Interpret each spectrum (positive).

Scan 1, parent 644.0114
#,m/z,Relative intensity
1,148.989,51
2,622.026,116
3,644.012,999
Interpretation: Reads as inorganic or metal-containing ion. This scan alone may not settle the call. Retention 9.5 min.

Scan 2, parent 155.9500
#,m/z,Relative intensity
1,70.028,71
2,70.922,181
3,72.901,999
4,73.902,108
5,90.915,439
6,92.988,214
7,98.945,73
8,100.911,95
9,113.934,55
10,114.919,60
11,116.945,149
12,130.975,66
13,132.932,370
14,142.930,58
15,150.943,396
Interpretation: Reads as inorganic or metal-containing ion. Retention 9.5 min.

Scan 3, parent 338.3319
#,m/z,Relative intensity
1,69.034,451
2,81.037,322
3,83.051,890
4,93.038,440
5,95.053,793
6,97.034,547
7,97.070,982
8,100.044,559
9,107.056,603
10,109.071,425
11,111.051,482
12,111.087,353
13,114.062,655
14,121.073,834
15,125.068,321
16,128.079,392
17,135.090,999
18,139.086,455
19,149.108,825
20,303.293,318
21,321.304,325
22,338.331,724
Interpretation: Mass differences fit NH3 to 321.304. By mass alone: 69.034 C4H5O+. No confident formula. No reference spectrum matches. Retention 6.8 min.

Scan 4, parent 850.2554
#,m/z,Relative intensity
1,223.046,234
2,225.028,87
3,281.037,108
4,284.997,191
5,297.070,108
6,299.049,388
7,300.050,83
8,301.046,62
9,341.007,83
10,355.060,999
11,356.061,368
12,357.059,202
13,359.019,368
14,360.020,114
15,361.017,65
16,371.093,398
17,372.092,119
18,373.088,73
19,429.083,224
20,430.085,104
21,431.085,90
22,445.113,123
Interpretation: Best ion formula, uncertain: C42H44NO18+. This ion alone may not settle the call. Retention 7.6 min.
Assigned peaks: 281.037 = C8H11NO10+•; 284.997 = C6H7NO12+•; 372.092 = C15H18NO10+; 429.083 = C24H15NO7+•; 445.113 = C22H21O10+

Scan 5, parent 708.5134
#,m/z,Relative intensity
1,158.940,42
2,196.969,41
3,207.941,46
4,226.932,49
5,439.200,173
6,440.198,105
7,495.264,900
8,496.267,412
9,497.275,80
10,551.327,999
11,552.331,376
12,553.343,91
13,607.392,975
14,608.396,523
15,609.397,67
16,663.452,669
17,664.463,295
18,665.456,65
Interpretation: Formula candidates: C44H71NO4P+ (score 0.09, explains 58%). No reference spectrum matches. Retention 8.4 min.

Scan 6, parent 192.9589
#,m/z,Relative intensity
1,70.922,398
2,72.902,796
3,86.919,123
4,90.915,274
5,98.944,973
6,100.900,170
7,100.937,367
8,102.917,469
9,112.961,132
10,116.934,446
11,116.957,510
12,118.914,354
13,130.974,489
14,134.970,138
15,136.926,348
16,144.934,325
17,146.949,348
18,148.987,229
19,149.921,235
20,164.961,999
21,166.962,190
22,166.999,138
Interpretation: Reads as inorganic or metal-containing ion. Retention 9.5 min.

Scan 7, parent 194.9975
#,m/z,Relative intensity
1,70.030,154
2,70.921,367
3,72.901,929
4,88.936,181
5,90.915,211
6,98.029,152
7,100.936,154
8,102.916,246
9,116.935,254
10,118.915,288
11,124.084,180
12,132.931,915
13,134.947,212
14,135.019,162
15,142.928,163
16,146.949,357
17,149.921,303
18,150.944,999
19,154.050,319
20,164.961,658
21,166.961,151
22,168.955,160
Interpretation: Reads as inorganic or metal-containing ion. Retention 9.6 min.

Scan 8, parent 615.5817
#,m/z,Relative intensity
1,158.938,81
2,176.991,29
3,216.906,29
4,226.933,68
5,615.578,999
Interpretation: Reads as inorganic or metal-containing ion. Retention 8.9 min.

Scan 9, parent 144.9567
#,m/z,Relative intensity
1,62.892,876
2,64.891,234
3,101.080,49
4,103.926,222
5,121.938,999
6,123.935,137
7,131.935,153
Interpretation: Reads as inorganic or metal-containing ion. Retention 9.3 min.

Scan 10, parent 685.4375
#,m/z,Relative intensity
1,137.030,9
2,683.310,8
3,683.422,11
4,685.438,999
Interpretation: The ion is C42H63NaO4P+. This ion alone may not settle the call. Retention 8.2 min.

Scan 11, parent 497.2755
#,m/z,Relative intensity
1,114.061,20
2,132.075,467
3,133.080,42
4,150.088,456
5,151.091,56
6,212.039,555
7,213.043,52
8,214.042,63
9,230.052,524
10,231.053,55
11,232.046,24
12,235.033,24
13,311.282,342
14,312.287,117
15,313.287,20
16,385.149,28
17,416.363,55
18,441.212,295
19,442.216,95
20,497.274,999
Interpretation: Best ion formula, uncertain: C26H34N8NaO+. This scan alone may not settle the call. Retention 5.7 min.

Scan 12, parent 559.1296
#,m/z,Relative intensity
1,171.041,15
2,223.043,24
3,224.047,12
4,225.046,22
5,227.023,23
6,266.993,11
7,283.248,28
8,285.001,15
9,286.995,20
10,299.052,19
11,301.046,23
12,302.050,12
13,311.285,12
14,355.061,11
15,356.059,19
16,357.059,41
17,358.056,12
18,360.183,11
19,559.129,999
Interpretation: Best ion formula, uncertain: C26H25ClN6NaO3S+. This scan alone may not settle the call. Retention 6.2 min.
Assigned peaks: 299.052 = C20H11OS+; 559.129 = C26H25ClN6NaO3S+ (precursor)
Ranked candidates for C26H25ClN6O3S [M+Na]+: 8% N#CCCN(C1CCCC1)S(=O)(=O)c1ccc(Nc2ncc3c(n2)-c2ccc(Cl)cc2NC(=O)C3)cc1; 3% [C-]#[N+]CCN(C1CCCC1)S(=O)(=O)c1ccc(Nc2ncc3c(n2)-c2ccc(Cl)cc2NC(=O)C3)cc1; 89% something else

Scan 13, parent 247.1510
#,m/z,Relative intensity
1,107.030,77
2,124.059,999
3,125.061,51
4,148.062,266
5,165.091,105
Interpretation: No confident formula. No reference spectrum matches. Retention 8.3 min.

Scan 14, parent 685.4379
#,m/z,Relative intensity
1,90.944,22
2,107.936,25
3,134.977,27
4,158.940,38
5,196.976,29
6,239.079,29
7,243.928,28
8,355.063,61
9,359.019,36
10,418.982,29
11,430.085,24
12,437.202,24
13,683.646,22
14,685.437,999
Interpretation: Best ion formula, uncertain: C42H63NaO4P+. This ion alone may not settle the call. Retention 8.9 min.

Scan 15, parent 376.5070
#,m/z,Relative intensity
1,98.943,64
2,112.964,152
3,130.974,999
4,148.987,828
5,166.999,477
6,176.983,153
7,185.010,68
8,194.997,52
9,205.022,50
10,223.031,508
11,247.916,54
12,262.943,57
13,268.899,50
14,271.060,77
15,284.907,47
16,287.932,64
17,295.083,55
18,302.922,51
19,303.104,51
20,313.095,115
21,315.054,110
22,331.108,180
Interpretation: Reads as inorganic or metal-containing ion. This scan alone may not settle the call. Retention 9.6 min.

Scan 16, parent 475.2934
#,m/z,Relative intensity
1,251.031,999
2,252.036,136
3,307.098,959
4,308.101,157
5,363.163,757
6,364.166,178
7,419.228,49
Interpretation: Best ion formula, uncertain: C26H35N8O+. This ion alone may not settle the call. Some main peaks are unassigned, so the spectrum may be mixed. Retention 5.7 min.

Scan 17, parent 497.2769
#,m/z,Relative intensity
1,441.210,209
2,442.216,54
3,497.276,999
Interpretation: Best ion formula, uncertain: C27H37N4O5+. This scan alone may not settle the call. Retention 5.8 min.

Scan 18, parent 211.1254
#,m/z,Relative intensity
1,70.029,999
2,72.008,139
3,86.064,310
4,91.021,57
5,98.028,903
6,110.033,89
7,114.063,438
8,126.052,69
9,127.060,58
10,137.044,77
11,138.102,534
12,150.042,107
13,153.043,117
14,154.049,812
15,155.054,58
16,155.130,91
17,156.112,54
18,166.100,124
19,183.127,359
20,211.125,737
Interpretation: No confident formula. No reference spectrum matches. Retention 5.6 min.

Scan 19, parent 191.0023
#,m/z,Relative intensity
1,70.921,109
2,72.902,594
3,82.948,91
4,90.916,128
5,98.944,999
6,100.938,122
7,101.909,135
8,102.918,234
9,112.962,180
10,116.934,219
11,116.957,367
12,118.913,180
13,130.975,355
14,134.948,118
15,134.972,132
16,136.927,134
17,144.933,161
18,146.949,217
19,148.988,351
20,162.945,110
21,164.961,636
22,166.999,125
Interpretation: Reads as inorganic or metal-containing ion. Retention 9.6 min.

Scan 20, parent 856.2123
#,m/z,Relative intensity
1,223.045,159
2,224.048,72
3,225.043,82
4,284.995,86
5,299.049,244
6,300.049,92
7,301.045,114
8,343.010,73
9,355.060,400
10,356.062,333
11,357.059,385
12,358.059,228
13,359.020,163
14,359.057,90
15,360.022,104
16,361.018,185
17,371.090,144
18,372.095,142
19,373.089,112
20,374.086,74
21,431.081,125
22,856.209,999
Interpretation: Best ion formula, uncertain: C42H40NaO18+. The selected precursor is its M+1 isotope peak. Retention 7.6 min.

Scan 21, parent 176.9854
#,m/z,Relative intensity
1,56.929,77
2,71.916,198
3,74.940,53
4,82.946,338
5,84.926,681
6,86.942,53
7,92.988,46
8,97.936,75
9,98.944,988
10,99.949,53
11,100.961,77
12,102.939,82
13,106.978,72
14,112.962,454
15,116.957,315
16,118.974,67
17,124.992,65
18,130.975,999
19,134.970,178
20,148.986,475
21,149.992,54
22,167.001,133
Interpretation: Reads as inorganic or metal-containing ion. Retention 9.6 min.

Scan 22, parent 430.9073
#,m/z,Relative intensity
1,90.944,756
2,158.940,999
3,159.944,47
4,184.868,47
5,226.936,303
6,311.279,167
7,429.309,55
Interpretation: Reads as inorganic or metal-containing ion. Retention 9.3 min.

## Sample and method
Source given for the study: Skin microbe isolates
Instrument: impact HD
Extract: SPE HLB, 100% MeOH elution
Material: culture extract of skin isolate
Setting: human skin isolate
Medium: TSB
Data set: Human Skin Microbiome Isolates
Tags: Microorganisms, Human skin, Skin isolates, Skin microbiome
